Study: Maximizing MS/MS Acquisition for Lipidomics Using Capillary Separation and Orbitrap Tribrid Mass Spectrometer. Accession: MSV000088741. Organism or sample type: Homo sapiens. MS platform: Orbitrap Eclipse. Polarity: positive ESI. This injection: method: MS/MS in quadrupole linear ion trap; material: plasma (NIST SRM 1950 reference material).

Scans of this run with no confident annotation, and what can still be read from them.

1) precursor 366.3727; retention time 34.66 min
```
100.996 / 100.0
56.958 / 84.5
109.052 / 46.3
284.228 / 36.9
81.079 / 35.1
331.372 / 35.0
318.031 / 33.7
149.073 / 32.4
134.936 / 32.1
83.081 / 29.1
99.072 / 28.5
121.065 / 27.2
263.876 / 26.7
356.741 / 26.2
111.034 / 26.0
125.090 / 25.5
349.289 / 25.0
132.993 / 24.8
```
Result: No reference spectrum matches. Formula: undetermined.

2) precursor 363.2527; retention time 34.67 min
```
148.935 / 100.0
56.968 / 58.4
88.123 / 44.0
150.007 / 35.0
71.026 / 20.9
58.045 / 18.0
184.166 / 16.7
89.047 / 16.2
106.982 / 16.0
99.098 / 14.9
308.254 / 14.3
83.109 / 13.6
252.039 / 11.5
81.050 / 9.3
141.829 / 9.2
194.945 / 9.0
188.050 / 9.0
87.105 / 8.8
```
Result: Ion formula probably C22H35O4+. Much of the strong signal is not assigned to this ion.

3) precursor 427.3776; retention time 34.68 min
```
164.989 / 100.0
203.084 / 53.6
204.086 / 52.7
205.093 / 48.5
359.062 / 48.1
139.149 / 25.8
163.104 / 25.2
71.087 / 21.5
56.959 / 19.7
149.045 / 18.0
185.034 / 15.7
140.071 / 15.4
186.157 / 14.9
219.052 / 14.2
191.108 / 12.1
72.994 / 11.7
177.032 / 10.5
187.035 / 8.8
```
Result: Composition C26H51O4+; not identified further. A better scan would help confirm this. Much of the strong signal is not assigned to this ion.

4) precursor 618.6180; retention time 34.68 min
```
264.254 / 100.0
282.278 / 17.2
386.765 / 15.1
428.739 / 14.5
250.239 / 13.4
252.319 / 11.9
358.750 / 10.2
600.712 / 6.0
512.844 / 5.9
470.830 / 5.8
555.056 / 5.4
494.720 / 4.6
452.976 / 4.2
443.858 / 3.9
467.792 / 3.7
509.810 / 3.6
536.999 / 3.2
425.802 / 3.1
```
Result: Ion formula probably C41H80NO2+. Much of the strong signal is not assigned to this ion.

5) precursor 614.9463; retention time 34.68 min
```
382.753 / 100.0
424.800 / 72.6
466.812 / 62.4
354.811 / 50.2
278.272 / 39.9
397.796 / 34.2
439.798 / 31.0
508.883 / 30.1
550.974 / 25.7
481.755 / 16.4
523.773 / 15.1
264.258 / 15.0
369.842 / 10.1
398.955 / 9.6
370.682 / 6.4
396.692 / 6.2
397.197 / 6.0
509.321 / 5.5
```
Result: Likely inorganic or metal-containing ion.

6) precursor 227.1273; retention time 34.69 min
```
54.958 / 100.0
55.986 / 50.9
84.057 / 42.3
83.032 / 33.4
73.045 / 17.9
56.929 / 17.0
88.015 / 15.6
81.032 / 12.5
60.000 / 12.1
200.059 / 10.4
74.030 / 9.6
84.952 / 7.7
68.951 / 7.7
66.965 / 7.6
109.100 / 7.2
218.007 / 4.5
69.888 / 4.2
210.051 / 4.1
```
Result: Ion formula probably C12H19O4+. A better scan would help confirm this. Much of the strong signal is not assigned to this ion.

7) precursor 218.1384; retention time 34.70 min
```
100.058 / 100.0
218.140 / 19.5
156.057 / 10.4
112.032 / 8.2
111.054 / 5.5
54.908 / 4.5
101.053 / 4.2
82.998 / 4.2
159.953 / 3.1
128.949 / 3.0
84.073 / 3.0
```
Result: Ion formula probably C10H20NO4+. A better scan would help confirm this. Much of the strong signal is not assigned to this ion.

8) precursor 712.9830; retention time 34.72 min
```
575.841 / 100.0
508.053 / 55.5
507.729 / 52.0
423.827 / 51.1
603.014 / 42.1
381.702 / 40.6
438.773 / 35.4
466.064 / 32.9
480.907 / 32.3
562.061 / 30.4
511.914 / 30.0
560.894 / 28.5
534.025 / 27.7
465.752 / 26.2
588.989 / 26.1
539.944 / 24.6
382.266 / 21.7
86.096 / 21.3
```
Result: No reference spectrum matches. Formula: undetermined.
